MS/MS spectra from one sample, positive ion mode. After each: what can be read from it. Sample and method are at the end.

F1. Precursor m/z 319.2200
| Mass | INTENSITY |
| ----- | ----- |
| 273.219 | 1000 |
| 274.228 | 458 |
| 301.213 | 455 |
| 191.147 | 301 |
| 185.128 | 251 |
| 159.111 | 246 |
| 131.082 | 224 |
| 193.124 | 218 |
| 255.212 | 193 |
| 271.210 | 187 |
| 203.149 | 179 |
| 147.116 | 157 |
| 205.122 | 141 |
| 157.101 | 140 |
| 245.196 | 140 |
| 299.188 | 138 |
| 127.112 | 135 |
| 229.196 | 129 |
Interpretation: Tentative composition C20H29O3+. The selected precursor is its M+2 isotope peak. Retention 5.7 min.

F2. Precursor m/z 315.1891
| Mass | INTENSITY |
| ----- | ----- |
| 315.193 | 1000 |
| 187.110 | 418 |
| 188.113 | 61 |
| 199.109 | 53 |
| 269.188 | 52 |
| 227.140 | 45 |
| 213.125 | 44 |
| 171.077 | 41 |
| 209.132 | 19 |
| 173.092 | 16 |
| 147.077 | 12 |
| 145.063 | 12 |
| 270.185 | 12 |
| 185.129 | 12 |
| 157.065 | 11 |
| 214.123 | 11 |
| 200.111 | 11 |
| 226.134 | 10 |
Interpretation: Formula candidates: C15H27N2O5+ (87% of fragment height). Retention 5.7 min.

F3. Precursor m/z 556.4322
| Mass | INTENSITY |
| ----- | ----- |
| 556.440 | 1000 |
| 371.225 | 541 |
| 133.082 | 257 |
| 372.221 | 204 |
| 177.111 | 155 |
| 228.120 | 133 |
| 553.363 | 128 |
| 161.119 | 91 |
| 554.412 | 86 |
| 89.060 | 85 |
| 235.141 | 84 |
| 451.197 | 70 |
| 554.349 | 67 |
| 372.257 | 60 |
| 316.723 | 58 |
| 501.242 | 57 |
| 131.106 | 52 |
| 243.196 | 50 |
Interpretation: Fragments with one fitting formula: 89.060 C4H9O2+. Possible markers: 89.060 (polyethylene glycol unit). Retention 6.6 min.

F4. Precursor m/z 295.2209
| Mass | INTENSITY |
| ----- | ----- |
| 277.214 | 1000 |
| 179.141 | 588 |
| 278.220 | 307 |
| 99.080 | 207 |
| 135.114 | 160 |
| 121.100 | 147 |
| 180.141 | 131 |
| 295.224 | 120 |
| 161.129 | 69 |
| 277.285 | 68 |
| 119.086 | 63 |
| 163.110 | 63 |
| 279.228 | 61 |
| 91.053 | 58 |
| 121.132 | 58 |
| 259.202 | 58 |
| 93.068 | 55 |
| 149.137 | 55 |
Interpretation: Formula candidates: C13H31N2O5+ (75% of fragment height). Retention 6.1 min.

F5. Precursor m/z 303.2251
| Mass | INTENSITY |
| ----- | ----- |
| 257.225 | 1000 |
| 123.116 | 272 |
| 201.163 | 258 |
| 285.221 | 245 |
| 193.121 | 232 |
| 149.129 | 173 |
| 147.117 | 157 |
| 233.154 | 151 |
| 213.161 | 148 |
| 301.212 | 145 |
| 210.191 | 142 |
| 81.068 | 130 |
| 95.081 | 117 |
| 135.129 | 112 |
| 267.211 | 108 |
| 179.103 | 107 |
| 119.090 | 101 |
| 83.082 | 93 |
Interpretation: Formula candidates: C15H31N2O4+ (51% of fragment height). Retention 6.1 min.

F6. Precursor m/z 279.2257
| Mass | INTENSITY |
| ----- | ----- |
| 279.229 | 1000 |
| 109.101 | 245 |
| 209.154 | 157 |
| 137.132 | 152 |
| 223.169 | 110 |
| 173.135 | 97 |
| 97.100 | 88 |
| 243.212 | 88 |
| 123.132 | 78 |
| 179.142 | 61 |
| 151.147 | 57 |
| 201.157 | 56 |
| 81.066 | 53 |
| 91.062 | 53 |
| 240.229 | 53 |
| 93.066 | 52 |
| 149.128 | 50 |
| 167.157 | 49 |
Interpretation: Formula candidates: C13H31N2O4+ (55% of fragment height). Fragments with one fitting formula: 97.100 C7H13+. Retention 6.0 min.

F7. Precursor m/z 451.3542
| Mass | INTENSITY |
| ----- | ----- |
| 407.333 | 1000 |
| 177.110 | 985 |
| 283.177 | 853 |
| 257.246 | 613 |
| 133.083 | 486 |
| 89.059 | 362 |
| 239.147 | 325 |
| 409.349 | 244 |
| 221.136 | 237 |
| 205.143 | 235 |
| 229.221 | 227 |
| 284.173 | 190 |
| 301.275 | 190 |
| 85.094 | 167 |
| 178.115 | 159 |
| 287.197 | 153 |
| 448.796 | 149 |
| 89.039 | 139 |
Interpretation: Fragments with one fitting formula: 89.059 C4H9O2+. Possible markers: 89.059 (polyethylene glycol unit). Retention 6.7 min.

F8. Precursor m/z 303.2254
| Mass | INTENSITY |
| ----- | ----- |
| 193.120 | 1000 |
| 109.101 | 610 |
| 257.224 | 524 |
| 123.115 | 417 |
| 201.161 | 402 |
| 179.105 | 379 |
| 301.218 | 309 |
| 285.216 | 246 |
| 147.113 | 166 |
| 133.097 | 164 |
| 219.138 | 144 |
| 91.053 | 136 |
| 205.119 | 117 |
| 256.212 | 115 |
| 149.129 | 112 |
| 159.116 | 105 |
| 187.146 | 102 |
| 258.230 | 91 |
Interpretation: Formula candidates: C15H31N2O4+ (71% of fragment height). Top candidate: [M+H]+ of C15H30N2O4. Under C15H31N2O4+: fragments: 285.216 C15H29N2O3+, 257.224 C14H29N2O2+, 205.119 C8H17N2O4+, 201.161 C10H21N2O2+, 193.120 C12H17O2+, 159.116 C12H15+, 149.129 C6H17N2O2+, 147.113 C6H15N2O2+, 133.097 C5H13N2O2+, 109.101 C8H13+, 91.053 C7H7+. Precursor loses H2O to 285.216. Retention 5.9 min.

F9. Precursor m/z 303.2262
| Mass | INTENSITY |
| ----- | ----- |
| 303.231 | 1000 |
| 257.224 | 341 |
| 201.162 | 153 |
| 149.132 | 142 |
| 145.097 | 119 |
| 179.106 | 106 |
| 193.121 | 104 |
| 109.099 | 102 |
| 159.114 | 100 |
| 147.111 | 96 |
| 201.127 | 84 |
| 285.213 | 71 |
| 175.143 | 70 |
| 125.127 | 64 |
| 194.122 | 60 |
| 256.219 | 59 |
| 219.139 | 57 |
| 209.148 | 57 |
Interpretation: Formula candidates: C15H31N2O4+ (48% of fragment height). Precursor loses H2O to 285.213. Retention 6.2 min.

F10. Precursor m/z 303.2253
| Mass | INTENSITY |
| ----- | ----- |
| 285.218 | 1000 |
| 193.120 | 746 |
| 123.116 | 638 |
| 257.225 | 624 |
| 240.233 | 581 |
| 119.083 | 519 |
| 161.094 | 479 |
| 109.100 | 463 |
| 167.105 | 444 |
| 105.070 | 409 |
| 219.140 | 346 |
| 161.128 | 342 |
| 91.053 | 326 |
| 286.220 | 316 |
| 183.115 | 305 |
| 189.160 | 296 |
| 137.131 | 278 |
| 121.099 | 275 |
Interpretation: Formula candidates: C15H31N2O4+ (76% of fragment height). Top candidate: [M+H]+ of C15H30N2O4. Under C15H31N2O4+: fragment formulas: 285.218 C15H29N2O3+, 257.225 C14H29N2O2+, 189.160 C9H21N2O2+, 161.128 C7H17N2O2+, 161.094 C11H13O+, 137.131 C10H17+, 123.116 C9H15+, 121.099 C4H13N2O2+, 109.100 C8H13+, 105.070 C8H9+, 91.053 C7H7+. Retention 6.0 min.

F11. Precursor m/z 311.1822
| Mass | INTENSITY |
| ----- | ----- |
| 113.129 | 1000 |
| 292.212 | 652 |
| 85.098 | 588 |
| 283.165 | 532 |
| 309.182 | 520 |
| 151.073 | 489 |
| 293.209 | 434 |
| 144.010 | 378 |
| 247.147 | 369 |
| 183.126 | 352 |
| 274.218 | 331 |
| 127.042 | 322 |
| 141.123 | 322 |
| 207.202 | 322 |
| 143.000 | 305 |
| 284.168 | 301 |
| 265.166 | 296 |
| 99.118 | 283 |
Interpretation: Fragments with one fitting formula: 99.118 C7H15+. Retention 5.9 min.

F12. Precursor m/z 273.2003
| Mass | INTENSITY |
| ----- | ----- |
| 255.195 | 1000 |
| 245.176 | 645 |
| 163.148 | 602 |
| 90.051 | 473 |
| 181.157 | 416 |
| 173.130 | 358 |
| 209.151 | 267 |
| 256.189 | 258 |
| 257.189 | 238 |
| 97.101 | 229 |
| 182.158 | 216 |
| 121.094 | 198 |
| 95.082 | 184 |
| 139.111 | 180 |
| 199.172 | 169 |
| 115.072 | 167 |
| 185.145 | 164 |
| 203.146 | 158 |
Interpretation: Fragments with one fitting formula: 97.101 C7H13+. Retention 5.8 min.

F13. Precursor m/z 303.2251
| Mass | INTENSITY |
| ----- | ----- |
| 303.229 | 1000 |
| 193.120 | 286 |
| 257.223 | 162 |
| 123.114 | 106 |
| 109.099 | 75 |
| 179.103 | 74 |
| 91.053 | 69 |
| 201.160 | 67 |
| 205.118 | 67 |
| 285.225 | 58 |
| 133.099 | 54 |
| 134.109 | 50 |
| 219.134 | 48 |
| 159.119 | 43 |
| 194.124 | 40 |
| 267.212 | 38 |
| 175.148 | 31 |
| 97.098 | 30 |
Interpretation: No confident match or formula. Retention 6.2 min.

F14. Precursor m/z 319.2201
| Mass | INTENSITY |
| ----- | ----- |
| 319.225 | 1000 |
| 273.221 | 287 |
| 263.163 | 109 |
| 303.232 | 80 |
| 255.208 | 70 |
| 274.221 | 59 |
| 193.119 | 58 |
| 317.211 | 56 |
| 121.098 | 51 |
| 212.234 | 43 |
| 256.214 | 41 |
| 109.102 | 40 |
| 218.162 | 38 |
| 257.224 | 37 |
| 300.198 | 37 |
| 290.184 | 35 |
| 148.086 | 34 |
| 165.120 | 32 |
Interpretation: Tentative composition C20H29O3+. The selected precursor is its M+2 isotope peak. Retention 6.0 min.

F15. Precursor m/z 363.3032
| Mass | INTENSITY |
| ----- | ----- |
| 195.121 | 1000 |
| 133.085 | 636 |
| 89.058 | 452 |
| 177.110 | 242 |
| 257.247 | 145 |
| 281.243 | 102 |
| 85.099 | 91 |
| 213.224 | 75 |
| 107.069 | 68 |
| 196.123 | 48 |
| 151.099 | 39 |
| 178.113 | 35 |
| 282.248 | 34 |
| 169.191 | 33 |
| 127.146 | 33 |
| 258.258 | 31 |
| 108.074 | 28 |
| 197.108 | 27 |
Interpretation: Fragments with one fitting formula: 107.069 C4H11O3+, 89.058 C4H9O2+, 85.099 C6H13+. Possible markers: 89.058 (polyethylene glycol unit). Retention 6.7 min.

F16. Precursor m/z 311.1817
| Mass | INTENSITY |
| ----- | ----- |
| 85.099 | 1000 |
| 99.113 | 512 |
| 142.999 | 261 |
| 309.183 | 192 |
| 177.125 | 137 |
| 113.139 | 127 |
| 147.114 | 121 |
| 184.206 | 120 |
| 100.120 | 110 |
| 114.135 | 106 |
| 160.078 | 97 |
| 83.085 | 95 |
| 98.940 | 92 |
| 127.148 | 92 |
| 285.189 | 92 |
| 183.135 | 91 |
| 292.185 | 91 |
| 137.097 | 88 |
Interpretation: Fragments with one fitting formula: 127.148 C9H19+, 83.085 C6H11+. Retention 5.8 min.

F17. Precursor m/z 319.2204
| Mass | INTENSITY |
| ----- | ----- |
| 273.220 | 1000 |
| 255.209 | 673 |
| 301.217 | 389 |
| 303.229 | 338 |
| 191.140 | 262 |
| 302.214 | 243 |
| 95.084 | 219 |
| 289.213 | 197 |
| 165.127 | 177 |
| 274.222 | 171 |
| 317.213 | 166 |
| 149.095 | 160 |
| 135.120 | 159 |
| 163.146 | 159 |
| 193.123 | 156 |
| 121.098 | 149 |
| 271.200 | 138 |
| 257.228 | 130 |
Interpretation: Tentative composition C20H29O3+. The selected precursor is its M+2 isotope peak. Retention 5.9 min.

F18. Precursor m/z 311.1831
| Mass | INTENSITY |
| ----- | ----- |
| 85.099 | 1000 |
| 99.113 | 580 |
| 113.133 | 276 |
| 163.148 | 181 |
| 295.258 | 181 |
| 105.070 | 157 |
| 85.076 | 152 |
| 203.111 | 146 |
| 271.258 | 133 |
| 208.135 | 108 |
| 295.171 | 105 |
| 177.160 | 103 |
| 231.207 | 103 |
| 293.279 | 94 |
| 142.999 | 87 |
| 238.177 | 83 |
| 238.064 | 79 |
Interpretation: Fragments with one fitting formula: 113.133 C8H17+, 85.099 C6H13+, 85.076 C4H9N2+. Retention 5.9 min.

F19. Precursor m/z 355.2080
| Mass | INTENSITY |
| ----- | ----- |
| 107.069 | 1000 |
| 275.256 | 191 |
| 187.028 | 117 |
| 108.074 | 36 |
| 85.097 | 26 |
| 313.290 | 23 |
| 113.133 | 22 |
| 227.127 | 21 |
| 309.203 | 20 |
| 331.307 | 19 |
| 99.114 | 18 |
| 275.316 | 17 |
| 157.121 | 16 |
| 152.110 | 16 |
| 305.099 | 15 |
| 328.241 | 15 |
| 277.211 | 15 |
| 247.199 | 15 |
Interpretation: Formula candidates: C14H31N2O8+ (52% of fragment height). Fragments with one fitting formula: 107.069 C4H11O3+. Retention 6.1 min.

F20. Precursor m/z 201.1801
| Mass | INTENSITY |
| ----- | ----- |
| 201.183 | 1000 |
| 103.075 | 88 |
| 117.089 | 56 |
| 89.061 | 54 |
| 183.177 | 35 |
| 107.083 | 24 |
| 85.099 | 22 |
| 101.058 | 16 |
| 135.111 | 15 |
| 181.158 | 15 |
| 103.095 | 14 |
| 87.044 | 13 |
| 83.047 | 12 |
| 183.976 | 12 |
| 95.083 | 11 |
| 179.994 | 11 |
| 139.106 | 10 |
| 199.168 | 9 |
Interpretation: Unassigned. Retention 6.3 min.

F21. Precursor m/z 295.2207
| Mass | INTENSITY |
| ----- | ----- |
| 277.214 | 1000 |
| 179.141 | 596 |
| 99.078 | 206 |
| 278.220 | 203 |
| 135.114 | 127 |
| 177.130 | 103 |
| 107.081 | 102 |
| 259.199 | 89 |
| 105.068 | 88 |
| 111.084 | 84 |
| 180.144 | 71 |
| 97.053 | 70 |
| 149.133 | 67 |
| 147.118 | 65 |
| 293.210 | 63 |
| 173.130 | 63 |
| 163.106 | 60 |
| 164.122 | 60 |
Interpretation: Formula candidates: C13H31N2O5+ (71% of fragment height). Fragments with one fitting formula: 163.106 C6H15N2O3+. Retention 6.1 min.

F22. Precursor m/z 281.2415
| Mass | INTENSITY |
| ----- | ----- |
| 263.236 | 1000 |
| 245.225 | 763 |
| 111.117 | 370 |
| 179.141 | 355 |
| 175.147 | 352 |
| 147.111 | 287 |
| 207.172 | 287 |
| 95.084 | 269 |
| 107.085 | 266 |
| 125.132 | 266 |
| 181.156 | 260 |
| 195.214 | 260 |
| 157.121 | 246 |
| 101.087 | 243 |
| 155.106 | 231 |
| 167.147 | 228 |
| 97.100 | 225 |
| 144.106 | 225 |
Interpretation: No confident match or formula. Retention 6.1 min.

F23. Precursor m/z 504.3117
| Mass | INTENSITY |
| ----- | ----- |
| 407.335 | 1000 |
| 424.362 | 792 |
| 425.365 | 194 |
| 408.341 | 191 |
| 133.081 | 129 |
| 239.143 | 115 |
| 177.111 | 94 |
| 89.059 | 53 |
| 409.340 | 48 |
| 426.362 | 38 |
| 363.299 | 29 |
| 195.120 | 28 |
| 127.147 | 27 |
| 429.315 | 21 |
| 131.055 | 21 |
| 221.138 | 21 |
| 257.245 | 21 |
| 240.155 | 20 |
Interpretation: Formula candidates: C26H50NO4S2+ (87% of fragment height). Fragments with one fitting formula: 89.059 C4H9O2+. Retention 6.2 min.

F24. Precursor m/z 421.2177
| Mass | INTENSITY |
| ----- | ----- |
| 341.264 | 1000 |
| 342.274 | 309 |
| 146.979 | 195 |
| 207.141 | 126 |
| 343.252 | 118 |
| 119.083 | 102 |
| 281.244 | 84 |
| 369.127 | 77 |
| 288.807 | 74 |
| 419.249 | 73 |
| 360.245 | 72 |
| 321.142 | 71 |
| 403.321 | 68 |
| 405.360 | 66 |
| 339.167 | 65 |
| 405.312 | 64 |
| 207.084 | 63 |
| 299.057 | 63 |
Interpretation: [M+Na]+ of C18H38O7S; a weak lead is 2-[2-(2-dodecoxyethoxy)ethoxy]ethyl hydrogen sulfate, CCCCCCCCCCCCOCCOCCOCCOS(=O)(=O)O or something close to it. A better scan would help confirm this. Retention 6.2 min.
Fragment ions: 207.141 C10H23O2S+; 281.244 C16H34NaO2+; 341.264 C18H38NaO4+ loss of SO3
Possible structures for C18H38O7S [M+Na]+ (probability): 2-[2-(2-dodecoxyethoxy)ethoxy]ethyl hydrogen sulfate, CCCCCCCCCCCCOCCOCCOCCOS(=O)(=O)O: 52%; none of these: 48%

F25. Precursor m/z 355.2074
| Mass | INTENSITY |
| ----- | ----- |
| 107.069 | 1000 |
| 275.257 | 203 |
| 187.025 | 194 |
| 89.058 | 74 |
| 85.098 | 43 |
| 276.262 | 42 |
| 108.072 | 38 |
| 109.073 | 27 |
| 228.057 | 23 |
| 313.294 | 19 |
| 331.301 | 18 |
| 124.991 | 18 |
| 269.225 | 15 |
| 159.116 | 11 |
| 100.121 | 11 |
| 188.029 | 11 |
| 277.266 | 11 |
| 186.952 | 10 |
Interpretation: Fragments with one fitting formula: 107.069 C4H11O3+, 89.058 C4H9O2+. Retention 6.1 min.

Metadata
Species: Homo sapiens
Mass spectrometer: maXis
Study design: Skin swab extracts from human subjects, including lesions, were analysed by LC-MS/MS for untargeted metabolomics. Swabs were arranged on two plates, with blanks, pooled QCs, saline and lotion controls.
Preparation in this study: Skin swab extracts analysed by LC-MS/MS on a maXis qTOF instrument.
Material: skin swab extract
Project: skin swabs
